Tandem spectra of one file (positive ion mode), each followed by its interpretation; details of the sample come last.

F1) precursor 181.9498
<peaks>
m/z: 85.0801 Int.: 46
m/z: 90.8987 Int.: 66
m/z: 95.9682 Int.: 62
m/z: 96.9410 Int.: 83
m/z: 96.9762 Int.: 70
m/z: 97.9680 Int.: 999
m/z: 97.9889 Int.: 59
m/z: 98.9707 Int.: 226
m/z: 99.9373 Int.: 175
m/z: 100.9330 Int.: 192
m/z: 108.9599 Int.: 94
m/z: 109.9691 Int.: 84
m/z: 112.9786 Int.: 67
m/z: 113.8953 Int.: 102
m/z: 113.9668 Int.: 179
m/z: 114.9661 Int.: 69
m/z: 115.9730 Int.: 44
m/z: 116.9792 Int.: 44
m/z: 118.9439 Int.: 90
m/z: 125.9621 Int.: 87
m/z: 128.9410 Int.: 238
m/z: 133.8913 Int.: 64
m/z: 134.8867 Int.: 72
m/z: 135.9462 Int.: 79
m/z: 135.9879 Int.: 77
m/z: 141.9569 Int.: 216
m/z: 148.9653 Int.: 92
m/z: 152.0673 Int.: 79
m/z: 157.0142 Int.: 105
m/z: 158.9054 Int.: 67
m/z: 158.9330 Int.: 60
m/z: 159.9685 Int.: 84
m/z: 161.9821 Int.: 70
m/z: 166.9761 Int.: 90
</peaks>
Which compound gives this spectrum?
Likely inorganic or metal-containing ion. This scan alone may not settle the call. Retention time: 59 s.

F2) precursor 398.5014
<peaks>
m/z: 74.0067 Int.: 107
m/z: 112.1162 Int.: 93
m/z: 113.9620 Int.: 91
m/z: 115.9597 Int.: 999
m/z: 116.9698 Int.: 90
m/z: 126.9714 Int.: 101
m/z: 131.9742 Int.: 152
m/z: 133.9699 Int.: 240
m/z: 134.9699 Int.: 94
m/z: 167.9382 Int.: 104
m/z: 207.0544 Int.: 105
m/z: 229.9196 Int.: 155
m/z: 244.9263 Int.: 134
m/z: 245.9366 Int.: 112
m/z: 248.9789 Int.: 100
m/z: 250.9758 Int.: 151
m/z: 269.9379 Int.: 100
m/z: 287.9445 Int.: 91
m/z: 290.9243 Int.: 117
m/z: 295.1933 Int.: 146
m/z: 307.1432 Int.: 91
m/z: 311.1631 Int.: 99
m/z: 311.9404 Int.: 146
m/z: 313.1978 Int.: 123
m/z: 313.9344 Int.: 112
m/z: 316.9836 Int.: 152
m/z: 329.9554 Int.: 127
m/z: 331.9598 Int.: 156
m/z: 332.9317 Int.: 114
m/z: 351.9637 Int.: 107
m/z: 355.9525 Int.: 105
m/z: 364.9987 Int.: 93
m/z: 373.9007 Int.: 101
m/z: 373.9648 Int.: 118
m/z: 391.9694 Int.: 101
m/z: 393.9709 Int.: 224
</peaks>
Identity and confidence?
Likely inorganic or metal-containing ion. This scan alone may not settle the call. Retention time: 77 s.

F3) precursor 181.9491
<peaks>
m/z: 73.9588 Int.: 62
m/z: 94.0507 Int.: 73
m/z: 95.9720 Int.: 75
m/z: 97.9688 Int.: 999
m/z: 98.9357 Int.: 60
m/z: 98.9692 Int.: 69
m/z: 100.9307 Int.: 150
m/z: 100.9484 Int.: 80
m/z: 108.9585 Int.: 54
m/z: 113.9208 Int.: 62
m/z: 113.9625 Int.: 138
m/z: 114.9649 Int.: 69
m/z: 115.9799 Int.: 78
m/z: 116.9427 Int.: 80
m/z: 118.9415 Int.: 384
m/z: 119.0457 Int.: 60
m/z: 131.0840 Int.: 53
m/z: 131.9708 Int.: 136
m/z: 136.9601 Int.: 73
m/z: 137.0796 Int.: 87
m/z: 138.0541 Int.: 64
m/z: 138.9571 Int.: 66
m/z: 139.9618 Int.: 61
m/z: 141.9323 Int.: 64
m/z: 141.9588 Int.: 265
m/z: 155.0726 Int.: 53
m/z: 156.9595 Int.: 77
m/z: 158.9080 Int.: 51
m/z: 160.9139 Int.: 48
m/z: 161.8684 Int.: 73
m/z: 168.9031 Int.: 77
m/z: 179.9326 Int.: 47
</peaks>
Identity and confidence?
Likely inorganic or metal-containing ion. Retention time: 82 s.

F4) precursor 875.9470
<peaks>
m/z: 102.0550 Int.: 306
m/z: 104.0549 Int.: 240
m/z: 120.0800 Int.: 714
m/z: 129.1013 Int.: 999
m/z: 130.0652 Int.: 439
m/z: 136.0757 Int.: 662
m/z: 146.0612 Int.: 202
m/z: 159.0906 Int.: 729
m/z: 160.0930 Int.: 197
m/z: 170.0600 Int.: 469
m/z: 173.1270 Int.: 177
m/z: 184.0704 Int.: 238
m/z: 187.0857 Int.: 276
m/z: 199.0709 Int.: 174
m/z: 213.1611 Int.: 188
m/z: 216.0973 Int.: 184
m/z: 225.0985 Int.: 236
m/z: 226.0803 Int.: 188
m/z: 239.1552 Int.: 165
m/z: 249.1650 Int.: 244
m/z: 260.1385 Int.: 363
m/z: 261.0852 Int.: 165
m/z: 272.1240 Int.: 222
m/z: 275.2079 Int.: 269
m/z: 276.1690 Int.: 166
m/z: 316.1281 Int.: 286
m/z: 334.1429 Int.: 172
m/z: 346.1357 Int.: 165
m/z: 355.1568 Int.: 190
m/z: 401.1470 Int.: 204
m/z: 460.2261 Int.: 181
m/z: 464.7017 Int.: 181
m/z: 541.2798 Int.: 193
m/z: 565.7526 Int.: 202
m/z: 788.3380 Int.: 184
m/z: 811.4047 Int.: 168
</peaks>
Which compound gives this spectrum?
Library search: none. Formula: undetermined. Retention time: 363 s.

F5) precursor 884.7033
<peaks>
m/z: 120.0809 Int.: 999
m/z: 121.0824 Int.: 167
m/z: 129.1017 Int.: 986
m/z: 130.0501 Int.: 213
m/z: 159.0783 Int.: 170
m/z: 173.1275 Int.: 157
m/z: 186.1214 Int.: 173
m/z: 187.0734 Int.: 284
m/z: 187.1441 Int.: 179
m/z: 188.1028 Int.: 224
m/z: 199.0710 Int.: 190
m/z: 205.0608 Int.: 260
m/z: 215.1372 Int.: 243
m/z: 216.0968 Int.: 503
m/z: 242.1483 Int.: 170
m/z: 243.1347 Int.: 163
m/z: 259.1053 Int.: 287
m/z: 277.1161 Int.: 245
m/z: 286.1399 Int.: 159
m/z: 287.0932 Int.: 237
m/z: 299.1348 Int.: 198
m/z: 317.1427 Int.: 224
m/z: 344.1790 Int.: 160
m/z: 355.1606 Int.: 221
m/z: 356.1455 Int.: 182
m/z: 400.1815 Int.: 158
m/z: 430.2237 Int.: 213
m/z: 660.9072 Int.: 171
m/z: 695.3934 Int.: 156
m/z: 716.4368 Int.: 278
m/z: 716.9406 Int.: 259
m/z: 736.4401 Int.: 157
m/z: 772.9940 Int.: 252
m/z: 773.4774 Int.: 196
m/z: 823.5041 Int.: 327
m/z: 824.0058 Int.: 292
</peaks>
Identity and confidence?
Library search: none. Formula: undetermined. Retention time: 399 s.

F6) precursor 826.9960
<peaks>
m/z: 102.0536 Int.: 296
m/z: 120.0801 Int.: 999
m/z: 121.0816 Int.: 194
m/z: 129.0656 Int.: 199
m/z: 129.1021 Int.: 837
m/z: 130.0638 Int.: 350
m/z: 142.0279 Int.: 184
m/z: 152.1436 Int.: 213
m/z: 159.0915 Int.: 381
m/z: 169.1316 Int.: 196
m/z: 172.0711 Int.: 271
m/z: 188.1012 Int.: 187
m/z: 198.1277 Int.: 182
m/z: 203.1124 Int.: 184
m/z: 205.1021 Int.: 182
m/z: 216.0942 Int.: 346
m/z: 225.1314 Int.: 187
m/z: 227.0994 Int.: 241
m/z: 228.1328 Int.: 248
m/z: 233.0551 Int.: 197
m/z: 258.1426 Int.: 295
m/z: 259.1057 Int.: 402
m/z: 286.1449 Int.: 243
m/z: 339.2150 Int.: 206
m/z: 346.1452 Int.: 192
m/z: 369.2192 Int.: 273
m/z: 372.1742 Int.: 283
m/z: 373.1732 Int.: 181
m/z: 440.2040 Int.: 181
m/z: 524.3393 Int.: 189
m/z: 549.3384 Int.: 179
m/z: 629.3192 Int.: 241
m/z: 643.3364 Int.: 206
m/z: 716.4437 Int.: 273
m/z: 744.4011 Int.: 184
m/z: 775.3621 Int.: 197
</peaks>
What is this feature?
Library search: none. Formula: undetermined. Retention time: 406 s.

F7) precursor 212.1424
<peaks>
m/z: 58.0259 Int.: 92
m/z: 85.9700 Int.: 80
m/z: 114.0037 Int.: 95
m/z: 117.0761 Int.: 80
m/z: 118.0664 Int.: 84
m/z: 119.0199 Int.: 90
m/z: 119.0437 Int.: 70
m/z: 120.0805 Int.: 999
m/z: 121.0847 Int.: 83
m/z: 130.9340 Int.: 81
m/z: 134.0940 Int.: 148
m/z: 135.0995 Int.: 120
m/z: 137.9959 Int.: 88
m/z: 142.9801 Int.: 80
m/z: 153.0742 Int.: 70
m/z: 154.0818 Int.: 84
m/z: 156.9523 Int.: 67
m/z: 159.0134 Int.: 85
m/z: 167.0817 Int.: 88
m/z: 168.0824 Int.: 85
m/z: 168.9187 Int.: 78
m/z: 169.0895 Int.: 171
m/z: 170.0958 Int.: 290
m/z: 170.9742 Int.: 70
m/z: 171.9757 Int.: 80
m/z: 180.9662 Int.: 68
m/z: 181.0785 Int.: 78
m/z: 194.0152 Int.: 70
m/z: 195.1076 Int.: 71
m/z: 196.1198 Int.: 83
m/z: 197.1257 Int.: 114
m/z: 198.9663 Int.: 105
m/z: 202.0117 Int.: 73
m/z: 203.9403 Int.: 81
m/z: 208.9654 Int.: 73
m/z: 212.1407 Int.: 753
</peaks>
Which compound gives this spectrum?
Likely formula C15H17N ([M+H]+, ion C15H18N+). Retention time: 569 s.

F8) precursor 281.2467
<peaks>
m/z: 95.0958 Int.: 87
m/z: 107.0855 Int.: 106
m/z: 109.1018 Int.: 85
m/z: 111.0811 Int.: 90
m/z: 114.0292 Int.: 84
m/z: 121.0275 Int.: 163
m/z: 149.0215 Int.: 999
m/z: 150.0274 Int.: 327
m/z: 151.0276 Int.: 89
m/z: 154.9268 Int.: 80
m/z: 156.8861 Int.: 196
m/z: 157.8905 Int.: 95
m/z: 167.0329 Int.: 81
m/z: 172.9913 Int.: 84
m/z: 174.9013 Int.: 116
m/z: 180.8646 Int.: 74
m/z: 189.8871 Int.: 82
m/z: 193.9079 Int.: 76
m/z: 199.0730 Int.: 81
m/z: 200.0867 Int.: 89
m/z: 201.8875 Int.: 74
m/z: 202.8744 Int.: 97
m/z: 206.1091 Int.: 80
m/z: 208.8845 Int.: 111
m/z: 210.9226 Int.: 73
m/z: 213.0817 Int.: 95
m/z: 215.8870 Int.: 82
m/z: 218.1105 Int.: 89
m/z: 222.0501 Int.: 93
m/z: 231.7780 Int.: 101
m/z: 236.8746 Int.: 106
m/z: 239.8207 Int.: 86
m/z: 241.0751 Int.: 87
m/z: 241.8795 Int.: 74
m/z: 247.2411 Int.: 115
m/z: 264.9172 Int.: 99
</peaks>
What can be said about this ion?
Tentative composition C18H33O2+. This scan alone may not settle the call. Much of the strong signal is not assigned to this ion. Retention time: 590 s.

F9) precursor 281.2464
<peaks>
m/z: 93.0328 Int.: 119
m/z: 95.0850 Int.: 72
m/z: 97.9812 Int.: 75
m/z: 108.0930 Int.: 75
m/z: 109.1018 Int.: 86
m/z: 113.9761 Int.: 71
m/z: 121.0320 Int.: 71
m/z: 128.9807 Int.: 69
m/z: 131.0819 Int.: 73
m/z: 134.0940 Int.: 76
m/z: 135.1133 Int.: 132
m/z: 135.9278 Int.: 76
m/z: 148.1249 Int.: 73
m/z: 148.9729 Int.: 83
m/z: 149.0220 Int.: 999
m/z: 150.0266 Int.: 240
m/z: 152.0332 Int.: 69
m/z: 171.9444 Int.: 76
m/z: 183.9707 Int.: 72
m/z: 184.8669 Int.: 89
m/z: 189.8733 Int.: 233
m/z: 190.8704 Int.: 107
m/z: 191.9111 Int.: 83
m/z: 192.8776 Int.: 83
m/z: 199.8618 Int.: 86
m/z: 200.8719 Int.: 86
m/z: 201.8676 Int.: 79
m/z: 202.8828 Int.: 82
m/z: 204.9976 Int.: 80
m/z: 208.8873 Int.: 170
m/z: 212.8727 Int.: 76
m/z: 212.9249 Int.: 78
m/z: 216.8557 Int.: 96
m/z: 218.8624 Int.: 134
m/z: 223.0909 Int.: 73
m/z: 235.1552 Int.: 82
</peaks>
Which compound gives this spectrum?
Tentative composition C18H33O2+. This scan alone may not settle the call. Much of the strong signal is not assigned to this ion. Retention time: 629 s.

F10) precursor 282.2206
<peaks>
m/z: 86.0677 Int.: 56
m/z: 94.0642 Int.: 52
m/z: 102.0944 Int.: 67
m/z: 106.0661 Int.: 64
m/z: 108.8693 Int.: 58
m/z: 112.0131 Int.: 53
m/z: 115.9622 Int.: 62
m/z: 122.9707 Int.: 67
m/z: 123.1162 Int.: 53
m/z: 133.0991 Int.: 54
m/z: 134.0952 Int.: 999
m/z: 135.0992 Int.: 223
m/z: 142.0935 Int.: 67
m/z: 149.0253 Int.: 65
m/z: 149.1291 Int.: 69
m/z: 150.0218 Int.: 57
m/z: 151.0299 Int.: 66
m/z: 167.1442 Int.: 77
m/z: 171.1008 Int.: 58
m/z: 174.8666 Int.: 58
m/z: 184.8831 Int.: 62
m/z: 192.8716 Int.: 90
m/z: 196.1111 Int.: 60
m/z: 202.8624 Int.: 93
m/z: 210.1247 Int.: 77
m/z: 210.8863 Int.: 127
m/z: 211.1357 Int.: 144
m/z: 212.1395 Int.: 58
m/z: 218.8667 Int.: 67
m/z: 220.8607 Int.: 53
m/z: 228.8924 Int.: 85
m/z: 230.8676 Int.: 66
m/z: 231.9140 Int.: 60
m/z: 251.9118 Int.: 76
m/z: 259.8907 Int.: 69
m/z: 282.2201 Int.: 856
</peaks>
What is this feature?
Likely formula C20H27N ([M+H]+, ion C20H28N+). Retention time: 683 s.
Structure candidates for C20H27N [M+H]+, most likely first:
- DBDPA, CC(C)(C)c1ccc(Nc2ccc(C(C)(C)C)cc2)cc1, p=0.42
- N-phenyl-4-(2,4,4-trimethylpentan-2-yl)aniline, CC(C)(C)CC(C)(C)c1ccc(Nc2ccccc2)cc1, p=0.21
- other, p=0.37

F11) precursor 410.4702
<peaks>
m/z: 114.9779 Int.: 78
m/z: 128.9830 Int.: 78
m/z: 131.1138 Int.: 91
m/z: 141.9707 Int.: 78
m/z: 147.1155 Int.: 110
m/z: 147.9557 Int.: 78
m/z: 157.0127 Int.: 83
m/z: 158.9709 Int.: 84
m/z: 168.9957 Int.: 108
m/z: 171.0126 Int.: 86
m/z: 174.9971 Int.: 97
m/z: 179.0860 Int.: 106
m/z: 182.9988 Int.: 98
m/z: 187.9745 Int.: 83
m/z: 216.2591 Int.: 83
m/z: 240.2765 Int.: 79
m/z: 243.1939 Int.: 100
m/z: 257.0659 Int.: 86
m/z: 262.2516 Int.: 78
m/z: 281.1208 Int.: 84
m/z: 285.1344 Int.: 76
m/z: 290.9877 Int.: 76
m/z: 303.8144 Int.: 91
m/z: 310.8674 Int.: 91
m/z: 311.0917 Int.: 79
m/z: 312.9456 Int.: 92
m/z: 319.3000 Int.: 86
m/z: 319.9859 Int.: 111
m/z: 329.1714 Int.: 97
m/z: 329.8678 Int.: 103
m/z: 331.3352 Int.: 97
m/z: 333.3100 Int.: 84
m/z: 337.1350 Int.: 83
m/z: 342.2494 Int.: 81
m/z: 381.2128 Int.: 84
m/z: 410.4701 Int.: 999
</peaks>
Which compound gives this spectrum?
Tentative composition C28H60N+. This scan alone may not settle the call. Retention time: 738 s.

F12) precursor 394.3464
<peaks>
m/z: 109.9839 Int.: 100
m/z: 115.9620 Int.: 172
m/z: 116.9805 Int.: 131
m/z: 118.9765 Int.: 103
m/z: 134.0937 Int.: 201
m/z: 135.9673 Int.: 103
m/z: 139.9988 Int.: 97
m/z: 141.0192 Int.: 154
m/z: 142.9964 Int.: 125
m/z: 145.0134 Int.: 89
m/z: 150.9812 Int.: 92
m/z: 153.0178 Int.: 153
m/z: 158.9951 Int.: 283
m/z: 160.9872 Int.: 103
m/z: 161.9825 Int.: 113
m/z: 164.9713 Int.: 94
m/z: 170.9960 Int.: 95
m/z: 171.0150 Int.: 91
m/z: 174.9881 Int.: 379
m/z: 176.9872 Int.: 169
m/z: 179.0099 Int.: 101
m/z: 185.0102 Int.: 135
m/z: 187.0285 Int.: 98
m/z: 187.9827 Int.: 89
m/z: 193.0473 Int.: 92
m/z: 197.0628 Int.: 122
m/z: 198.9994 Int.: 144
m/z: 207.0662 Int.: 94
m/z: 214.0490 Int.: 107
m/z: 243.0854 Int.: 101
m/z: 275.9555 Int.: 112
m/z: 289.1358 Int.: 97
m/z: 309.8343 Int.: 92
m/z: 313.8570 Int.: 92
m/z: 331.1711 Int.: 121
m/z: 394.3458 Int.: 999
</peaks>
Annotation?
Composition C28H44N+; not identified further. This scan alone may not settle the call. Much of the strong signal is not assigned to this ion. Retention time: 746 s.

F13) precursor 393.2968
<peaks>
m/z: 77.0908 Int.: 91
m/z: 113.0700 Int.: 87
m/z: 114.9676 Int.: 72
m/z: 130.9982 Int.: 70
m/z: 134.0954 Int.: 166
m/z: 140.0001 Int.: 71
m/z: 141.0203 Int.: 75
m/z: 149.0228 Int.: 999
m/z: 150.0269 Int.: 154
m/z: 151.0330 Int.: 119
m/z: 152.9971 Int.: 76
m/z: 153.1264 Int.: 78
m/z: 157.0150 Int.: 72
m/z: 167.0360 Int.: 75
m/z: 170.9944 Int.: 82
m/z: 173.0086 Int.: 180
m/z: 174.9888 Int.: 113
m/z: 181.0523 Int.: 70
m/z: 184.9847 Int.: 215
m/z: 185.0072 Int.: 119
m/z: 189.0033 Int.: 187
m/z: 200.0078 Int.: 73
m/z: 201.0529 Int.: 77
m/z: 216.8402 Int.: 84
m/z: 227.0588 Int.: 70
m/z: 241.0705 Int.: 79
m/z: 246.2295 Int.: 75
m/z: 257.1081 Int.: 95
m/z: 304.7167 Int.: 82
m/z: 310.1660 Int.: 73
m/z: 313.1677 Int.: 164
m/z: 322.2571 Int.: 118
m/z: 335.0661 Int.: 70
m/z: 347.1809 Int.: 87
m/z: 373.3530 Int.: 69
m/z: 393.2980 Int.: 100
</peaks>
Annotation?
Tentative composition C22H42NaO4+. This scan alone may not settle the call. Much of the strong signal is not assigned to this ion. Retention time: 765 s.

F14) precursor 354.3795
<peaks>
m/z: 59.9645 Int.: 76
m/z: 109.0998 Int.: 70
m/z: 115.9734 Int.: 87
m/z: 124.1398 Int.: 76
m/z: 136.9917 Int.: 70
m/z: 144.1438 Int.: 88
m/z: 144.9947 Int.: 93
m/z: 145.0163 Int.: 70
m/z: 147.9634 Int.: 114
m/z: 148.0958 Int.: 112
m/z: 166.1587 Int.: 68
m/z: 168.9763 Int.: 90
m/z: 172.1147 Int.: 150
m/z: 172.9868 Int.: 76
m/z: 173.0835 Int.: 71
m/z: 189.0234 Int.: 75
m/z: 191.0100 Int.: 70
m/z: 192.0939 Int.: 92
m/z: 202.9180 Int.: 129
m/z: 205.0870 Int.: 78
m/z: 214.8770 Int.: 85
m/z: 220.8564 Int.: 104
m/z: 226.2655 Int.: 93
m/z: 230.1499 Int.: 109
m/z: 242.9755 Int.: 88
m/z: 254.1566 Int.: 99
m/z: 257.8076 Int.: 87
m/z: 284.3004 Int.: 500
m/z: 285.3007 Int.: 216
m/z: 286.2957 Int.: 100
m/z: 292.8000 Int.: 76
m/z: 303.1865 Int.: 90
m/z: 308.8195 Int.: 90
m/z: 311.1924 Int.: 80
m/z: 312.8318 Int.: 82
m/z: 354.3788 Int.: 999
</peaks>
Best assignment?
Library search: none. Formula: undetermined. Retention time: 773 s.

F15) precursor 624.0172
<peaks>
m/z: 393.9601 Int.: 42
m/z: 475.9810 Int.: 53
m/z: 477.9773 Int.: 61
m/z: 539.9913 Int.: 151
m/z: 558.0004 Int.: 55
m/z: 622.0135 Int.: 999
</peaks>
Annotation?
Likely inorganic or metal-containing ion. Retention time: 797 s.

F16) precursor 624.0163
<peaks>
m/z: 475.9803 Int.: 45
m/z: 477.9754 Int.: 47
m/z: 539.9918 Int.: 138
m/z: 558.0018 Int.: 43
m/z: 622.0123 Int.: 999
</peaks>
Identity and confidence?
Likely inorganic or metal-containing ion. Retention time: 829 s.

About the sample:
Mass spectrometer: maXis
Sample: run type: blank; method: aqueous extract, maXis
Title: Human dataset
Repository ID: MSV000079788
